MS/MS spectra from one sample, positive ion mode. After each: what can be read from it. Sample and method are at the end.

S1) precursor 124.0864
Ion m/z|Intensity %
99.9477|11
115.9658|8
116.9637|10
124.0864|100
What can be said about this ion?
Best ion formula, uncertain: C6H10N3+. Observed at 7.7 min.

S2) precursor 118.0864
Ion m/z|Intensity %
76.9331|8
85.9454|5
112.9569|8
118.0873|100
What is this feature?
Composition C5H12NO2+; not identified further. Observed at 8.1 min.

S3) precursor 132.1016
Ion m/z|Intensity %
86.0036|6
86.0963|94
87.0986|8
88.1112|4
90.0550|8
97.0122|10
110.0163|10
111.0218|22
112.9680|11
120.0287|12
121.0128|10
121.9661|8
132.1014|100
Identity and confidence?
Tentatively Leucine, CC(C)CC(N)C(=O)O or a related isomer (C6H13NO2, [M+H]+). Likely class: Carboxylic acids and derivatives. This scan alone may not settle the call. Observed at 8.2 min.
Fragment ions: 86.0963 C5H12N+ loss of CH2O2; 88.1112 C5H14N+ loss of CO2; 90.0550 C3H8NO2+ loss of C3H6; 132.1014 C6H14NO2+ (precursor)
Candidates for C6H13NO2 [M+H]+, with the chance of each: Leucine, CC(C)CC(N)C(=O)O: 58%; Isoleucine, CCC(C)C(N)C(=O)O: 8%; other: 34%

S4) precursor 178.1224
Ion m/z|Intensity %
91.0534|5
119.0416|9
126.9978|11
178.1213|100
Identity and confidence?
Best ion formula, uncertain: C11H16NO+. Observed at 8.2 min.

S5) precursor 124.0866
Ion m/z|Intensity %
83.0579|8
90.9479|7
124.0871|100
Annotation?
Composition C6H10N3+; not identified further. This scan alone may not settle the call. Observed at 8.3 min.

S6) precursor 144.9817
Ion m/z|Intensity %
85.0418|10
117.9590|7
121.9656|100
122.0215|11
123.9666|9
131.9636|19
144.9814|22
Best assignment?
Likely inorganic or metal-containing ion. Observed at 8.6 min.

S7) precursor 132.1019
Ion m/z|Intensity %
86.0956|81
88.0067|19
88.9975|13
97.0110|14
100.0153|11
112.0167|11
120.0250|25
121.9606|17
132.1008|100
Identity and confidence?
Likely formula C6H13NO2 ([M+H]+, ion C6H14NO2+). Observed at 8.8 min.

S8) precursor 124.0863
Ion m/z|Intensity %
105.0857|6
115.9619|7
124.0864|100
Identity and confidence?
Composition C6H10N3+; not identified further. This scan alone may not settle the call. Observed at 8.8 min.

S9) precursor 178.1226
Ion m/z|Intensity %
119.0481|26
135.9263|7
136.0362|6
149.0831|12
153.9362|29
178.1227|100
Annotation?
Likely formula C11H15NO ([M+H]+, ion C11H16NO+). Observed at 8.8 min.

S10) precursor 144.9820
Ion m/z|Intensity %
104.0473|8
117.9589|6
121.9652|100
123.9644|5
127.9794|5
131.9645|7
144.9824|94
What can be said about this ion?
Likely inorganic or metal-containing ion. Observed at 9.1 min.

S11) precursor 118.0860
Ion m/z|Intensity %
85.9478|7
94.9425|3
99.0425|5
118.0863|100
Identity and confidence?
Composition C5H12NO2+; not identified further. Observed at 9.2 min.

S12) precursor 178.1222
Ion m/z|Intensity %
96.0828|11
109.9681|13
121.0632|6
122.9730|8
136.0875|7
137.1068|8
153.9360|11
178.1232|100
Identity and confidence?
Best ion formula, uncertain: C11H16NO+. Observed at 9.4 min.

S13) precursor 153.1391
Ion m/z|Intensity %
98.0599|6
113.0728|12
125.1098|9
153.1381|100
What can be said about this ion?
Best ion formula, uncertain: C9H17N2+. Observed at 9.5 min.

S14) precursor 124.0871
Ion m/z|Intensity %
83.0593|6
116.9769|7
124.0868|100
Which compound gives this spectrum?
Best ion formula, uncertain: C6H10N3+. Observed at 9.9 min.

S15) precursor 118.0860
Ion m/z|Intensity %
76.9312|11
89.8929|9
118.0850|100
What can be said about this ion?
Composition C5H12NO2+; not identified further. This scan alone may not settle the call. Observed at 10.3 min.

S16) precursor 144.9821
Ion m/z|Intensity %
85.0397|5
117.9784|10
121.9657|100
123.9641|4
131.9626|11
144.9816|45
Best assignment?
Likely inorganic or metal-containing ion. Observed at 10.3 min.

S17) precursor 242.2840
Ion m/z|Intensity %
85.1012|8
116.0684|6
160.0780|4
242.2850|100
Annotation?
Composition C16H36N+; not identified further. Observed at 10.3 min.

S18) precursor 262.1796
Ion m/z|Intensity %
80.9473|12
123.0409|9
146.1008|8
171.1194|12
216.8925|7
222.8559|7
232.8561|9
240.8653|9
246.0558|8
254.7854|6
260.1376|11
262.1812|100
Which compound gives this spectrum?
Best ion formula, uncertain: C16H24NO2+. This scan alone may not settle the call. Observed at 10.4 min.

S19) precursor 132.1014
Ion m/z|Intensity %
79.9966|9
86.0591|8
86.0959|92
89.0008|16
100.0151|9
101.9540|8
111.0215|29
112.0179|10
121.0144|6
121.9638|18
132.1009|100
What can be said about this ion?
Tentatively Leucine, CC(C)CC(N)C(=O)O or a related isomer (C6H13NO2, [M+H]+). Likely class: Carboxylic acids and derivatives. This scan alone may not settle the call. Observed at 10.4 min.
Fragment ions: 86.0591 C4H8NO+ loss of C2H6O; 86.0959 C5H12N+ loss of CH2O2; 132.1009 C6H14NO2+ (precursor)
Candidates for C6H13NO2 [M+H]+, with the chance of each: Leucine, CC(C)CC(N)C(=O)O: 67%; Isoleucine, CCC(C)C(N)C(=O)O: 4%; other: 29%

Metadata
Mass spectrometer: maXis
This injection: run type: pooled QC
Study: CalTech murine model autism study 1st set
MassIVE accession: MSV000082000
